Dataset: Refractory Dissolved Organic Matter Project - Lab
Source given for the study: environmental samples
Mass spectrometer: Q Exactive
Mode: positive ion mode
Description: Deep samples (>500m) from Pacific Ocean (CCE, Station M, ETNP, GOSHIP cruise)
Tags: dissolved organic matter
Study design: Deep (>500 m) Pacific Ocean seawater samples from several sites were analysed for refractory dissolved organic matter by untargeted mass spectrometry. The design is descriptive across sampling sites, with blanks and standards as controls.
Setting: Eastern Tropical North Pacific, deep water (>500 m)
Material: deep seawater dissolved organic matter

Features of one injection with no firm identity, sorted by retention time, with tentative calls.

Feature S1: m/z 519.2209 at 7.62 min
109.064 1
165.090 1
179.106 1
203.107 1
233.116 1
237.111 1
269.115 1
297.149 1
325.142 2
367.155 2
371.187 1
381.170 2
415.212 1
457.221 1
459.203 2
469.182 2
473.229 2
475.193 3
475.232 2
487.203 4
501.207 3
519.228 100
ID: No confident formula. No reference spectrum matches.

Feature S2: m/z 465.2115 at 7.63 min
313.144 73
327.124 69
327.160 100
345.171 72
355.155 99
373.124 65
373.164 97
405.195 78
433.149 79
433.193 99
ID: Best ion formula, uncertain: C24H33O9+. This scan alone may not settle the call.

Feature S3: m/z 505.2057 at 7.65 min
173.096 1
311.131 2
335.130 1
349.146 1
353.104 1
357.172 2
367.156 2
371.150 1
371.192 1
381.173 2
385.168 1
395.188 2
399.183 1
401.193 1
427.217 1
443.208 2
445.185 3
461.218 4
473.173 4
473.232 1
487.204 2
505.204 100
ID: Best ion formula, uncertain: C26H33O10+. This scan alone may not settle the call.

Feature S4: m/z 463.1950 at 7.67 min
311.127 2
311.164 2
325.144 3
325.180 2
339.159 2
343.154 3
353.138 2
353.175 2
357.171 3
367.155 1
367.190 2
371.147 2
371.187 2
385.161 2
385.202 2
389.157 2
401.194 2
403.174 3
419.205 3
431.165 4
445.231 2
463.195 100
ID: Best ion formula, uncertain: C24H31O9+. This scan alone may not settle the call.

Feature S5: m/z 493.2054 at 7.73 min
109.064 1 C7H9O+
116.053 1
167.069 1 C9H11O3+
175.075 1 C11H11O2+
191.106 1 C12H15O2+
261.111 1 C15H17O4+
327.124 1
327.161 1
337.141 1
355.154 2
383.151 1
383.187 1
397.166 1
415.175 2 C23H27O7+
417.190 1 C23H29O7+
433.189 2
449.220 3
457.186 1
461.177 16 C24H29O9+
462.179 2
475.203 2
493.206 100 C25H33O10+ precursor
ID: Best ion formula, uncertain: C25H33O10+. This scan alone may not settle the call. (p = 0.89)

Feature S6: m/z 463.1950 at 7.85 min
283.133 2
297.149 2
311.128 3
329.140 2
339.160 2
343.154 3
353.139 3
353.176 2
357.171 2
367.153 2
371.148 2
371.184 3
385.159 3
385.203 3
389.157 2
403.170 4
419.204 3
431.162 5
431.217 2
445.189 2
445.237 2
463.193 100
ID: Composition C24H31O9+; not identified further. This scan alone may not settle the call.

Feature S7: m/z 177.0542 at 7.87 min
149.023 100 C8H5O3+
167.033 2
ID: Tentatively Monoethyl phthalate, CCOC(=O)c1ccccc1C(=O)O (C10H10O4, [M+H-H2O]+). (p = 0.57).
Ranked candidates for C10H10O4 [M+H-H2O]+: Monoethyl phthalate, CCOC(=O)c1ccccc1C(=O)O (0.57); something else (0.43)

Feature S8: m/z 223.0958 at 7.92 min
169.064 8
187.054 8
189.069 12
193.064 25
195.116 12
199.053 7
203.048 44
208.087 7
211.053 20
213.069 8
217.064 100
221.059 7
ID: Composition C12H15O4+; not identified further. This scan alone may not settle the call.

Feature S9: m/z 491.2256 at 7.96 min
203.105 3 C13H15O2+
321.147 3
325.144 4
335.164 4
339.122 3
339.159 4 C21H23O4+
343.154 4 C20H23O5+
353.138 3
353.175 5
363.158 3 C23H23O4+
367.153 4
367.192 3
371.186 3
381.170 4
399.180 3 C23H27O6+
413.192 5 C24H29O6+
431.214 4
447.192 5
459.147 3
459.208 7
473.215 6 C26H33O8+
491.226 100 C26H35O9+ precursor
ID: Best ion formula, uncertain: C26H35O9+. This ion alone may not settle the call. (p = 0.71)

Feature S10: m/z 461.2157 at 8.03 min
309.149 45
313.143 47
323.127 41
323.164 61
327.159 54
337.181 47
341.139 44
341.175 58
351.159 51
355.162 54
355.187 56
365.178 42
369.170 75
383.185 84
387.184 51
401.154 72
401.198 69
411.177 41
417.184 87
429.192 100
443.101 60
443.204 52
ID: Composition C25H33O8+; not identified further. This scan alone may not settle the call.

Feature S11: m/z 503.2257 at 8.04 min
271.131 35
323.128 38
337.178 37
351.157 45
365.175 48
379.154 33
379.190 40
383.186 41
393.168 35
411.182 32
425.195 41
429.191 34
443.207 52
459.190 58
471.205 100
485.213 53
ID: Best ion formula, uncertain: C27H35O9+. This scan alone may not settle the call.

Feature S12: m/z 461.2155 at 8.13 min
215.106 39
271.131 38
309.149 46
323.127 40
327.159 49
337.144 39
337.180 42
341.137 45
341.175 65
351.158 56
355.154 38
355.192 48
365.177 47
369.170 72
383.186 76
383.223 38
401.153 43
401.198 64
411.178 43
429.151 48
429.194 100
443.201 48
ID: Composition C25H33O8+; not identified further. This scan alone may not settle the call.

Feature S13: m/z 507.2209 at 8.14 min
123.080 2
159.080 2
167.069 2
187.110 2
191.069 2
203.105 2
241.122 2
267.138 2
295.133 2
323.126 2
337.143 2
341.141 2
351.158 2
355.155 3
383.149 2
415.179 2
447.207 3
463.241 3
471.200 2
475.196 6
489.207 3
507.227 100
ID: Fragments with one fitting formula: 123.080 C8H11O+. No confident formula. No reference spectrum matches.

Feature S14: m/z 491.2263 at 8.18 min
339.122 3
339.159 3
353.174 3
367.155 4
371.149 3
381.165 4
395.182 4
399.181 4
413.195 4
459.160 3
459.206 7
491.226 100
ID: Best ion formula, uncertain: C26H35O9+.

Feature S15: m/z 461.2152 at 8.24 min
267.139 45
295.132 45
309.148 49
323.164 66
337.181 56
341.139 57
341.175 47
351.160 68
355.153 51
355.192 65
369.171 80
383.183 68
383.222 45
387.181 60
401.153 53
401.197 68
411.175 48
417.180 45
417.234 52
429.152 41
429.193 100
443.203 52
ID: Composition C25H33O8+; not identified further. This scan alone may not settle the call.

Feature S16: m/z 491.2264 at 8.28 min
137.095 2 C9H13O+
179.105 2
217.121 3 C14H17O2+
311.163 2 C20H23O3+
339.157 3 C21H23O4+
353.174 4 C22H25O4+
357.168 3 C21H25O5+
367.152 3
367.190 3 C23H27O4+
371.185 3 C22H27O5+
381.169 4 C23H25O5+
395.183 3 C24H27O5+
399.180 3 C23H27O6+
413.194 3 C24H29O6+
417.190 3 C23H29O7+
431.169 3 C23H27O8+
431.216 3
447.192 3
459.150 7
459.211 5
473.208 3
491.223 100 C26H35O9+ precursor
ID: Best ion formula, uncertain: C26H35O9+. (p = 0.83)

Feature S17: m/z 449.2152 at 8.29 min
191.106 17 C12H15O2+
241.122 18
269.116 19 C17H17O3+
283.132 20 C18H19O3+
297.148 26 C19H21O3+
311.127 20
311.163 29 C20H23O3+
325.143 24
329.138 18
329.174 23 C20H25O4+
339.159 40 C21H23O4+
357.132 19
357.171 33
371.185 32 C22H27O5+
375.180 17 C21H27O6+
385.162 17 C22H25O6+
389.156 19 C21H25O7+
389.197 21
399.179 21 C23H27O6+
413.196 16 C24H29O6+
417.188 100 C23H29O7+
431.210 23
ID: C24H33O8+; most likely C24H32O8 as [M+H]+. No structure assigned. (p = 0.88)

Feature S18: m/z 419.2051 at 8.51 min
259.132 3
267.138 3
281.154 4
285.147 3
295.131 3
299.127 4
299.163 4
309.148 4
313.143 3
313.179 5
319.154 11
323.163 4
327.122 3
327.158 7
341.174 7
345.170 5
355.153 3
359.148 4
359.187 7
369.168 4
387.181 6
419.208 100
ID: No confident formula. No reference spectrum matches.

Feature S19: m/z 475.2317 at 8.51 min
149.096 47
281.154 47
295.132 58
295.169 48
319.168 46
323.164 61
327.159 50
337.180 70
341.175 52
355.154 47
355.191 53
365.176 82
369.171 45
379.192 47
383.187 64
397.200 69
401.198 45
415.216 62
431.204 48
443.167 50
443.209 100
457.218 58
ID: Composition C26H35O8+; not identified further.

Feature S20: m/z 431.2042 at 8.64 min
293.152 3 C20H21O2+
297.147 3 C19H21O3+
311.127 3 C19H19O4+
311.164 6 C20H23O3+
321.147 4 C21H21O3+
325.142 3 C20H21O4+
325.179 4 C21H25O3+
339.159 8 C21H23O4+
343.191 3
353.174 7 C22H25O4+
353.210 4 C23H29O3+
357.170 4
371.186 7
371.222 3
381.166 4
381.204 3
387.217 3
399.178 7 C23H27O6+
399.224 3
413.194 3 C24H29O6+
413.238 3
431.207 100 C24H31O7+ precursor
ID: Best ion formula, uncertain: C24H31O7+. This scan alone may not settle the call. (p = 0.80)

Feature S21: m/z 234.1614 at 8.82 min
81.069 4 C6H9+
83.085 8 C6H11+
95.085 2 C7H11+
97.064 3 C6H9O+
97.101 8 C7H13+
100.075 4 C5H10NO+
107.085 4 C8H11+
111.080 4 C7H11O+
114.091 5 C6H12NO+
121.101 4 C9H13+
123.116 2 C9H15+
125.096 3 C8H13O+
128.107 4 C7H14NO+
142.123 2 C8H16NO+
163.148 21
181.158 13
190.041 5
198.046 2
198.185 19 C12H24NO+
214.041 5
222.046 5
234.161 100 C12H25ClNO+ precursor
ID: Best ion formula, uncertain: C12H25ClNO+. (p = 0.79)

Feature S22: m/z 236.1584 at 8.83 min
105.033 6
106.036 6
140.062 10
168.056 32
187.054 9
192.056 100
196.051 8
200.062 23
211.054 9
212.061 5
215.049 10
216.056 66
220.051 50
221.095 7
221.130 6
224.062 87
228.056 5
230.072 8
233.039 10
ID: Best ion formula, uncertain: C12H25ClNO+. What was isolated is the M+2 isotope of that ion.
